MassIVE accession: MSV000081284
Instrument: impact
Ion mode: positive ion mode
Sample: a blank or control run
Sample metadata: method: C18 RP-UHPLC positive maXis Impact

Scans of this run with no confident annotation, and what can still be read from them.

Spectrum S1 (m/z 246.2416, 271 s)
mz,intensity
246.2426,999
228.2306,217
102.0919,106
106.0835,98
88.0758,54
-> The ion is C14H32NO2+. This scan alone may not settle the call.

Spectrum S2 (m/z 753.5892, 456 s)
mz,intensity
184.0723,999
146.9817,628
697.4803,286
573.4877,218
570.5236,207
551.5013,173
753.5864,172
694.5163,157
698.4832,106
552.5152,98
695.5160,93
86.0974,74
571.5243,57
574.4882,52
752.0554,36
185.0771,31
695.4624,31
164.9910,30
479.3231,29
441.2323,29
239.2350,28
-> Best ion formula, uncertain: C41H83N2NaO6P+. (p = 0.67).
Peak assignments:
86.0974 C5H12N+
146.9817 C2H5NaO4P+
694.5163 C38H74NNaO6P+ (loss of C3H9N)
753.5864 precursor

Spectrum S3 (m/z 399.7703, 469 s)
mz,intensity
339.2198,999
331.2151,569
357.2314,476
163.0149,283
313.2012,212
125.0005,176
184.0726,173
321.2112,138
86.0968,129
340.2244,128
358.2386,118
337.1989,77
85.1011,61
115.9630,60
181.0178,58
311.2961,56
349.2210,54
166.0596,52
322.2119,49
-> No confident match or formula.

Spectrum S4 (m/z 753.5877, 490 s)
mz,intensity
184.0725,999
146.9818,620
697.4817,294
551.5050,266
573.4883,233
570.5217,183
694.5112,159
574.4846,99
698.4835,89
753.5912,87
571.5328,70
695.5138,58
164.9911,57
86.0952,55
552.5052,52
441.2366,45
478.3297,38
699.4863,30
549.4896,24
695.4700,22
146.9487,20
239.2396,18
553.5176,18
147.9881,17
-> Best ion formula, uncertain: C41H83N2NaO6P+. (p = 0.67).
Peak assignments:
146.9818 C2H5NaO4P+
441.2366 C21H39NaO6P+
694.5112 C38H74NNaO6P+ (loss of C3H9N)
753.5912 precursor

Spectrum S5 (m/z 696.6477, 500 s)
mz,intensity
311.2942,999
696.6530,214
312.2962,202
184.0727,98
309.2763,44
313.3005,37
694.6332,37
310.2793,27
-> Best ion formula, uncertain: C43H86NO5+. (p = 0.61).
Peak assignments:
311.2942 C20H39O2+
696.6530 precursor
Candidates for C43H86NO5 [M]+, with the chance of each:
48% 2-hydroxyethyl-methyl-bis(2-octadecanoyloxyethyl)azanium, CCCCCCCCCCCCCCCCCC(=O)OCC[N+](C)(CCO)CCOC(=O)CCCCCCCCCCCCCCCCC
52% none of these

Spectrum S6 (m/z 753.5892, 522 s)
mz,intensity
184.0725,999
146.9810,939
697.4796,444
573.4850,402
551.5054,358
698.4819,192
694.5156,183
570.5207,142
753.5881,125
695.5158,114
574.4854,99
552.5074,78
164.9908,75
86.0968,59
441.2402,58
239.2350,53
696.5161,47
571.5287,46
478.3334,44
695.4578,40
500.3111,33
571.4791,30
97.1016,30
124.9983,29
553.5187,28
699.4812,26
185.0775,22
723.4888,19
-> Best ion formula, uncertain: C41H83N2NaO6P+. (p = 0.67).
Peak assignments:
86.0968 C5H12N+
441.2402 C21H39NaO6P+
694.5156 C38H74NNaO6P+ (loss of C3H9N)
695.5158 C37H73N2NaO6P+ (loss of C4H10)
753.5881 precursor

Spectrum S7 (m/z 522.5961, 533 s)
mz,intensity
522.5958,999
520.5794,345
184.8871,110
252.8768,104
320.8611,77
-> The ion is C36H76N+.

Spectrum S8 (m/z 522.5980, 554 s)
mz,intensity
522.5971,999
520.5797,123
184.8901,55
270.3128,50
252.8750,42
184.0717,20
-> The ion is C36H76N+. This scan alone may not settle the call.

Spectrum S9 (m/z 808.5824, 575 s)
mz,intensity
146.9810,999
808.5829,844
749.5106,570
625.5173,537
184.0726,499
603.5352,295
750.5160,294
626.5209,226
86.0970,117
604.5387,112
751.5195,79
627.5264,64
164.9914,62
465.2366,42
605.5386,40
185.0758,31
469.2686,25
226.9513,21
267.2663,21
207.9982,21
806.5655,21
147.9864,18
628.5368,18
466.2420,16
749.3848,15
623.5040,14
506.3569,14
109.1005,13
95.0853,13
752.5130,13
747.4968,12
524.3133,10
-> The ion is C44H84NNaO8P+. Likely class: Glycerophospholipids. (p = 0.95).
Peak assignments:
86.0970 C5H12N+
146.9810 C2H5NaO4P+
164.9914 C2H7NaO5P+
465.2366 C23H39NaO6P+
749.5106 C41H75NaO8P+ (loss of C3H9N)
750.5160 C41H76NaO8P+•
808.5829 precursor

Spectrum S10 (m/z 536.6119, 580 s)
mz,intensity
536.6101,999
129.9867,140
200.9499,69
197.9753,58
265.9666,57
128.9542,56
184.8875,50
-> Likely inorganic or metal-containing ion. (p = 0.80)

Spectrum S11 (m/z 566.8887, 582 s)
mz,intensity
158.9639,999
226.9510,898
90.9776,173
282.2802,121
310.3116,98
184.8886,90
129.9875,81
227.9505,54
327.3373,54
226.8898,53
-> Likely inorganic or metal-containing ion. (p = 0.80)

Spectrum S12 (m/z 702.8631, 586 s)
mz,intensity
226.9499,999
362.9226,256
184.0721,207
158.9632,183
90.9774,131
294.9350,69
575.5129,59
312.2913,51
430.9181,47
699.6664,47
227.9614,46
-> Reads as salt cluster ion (C7H14O21P2Na9+). This scan alone may not settle the call. (p = 0.70)

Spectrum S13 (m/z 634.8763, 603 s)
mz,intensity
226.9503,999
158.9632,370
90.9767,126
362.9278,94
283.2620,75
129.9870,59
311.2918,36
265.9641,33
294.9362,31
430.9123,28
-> Likely inorganic or metal-containing ion. (p = 0.80)

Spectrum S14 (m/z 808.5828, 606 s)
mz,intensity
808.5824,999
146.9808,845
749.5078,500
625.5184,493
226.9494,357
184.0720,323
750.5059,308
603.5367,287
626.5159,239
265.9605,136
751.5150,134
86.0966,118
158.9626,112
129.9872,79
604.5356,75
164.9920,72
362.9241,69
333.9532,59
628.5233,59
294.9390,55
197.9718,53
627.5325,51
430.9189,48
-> The ion is C44H84NNaO8P+. Likely class: Glycerophospholipids. (p = 0.95).
Peak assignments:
86.0966 C5H12N+
146.9808 C2H5NaO4P+
164.9920 C2H7NaO5P+
749.5078 C41H75NaO8P+ (loss of C3H9N)
750.5059 C40H74NNaO8P+ (loss of C4H10)
808.5824 precursor

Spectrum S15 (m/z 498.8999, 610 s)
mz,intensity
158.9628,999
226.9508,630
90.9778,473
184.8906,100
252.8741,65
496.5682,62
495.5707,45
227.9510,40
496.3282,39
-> Reads as salt cluster ion (C7H3O10F6Na6+). (p = 0.96)
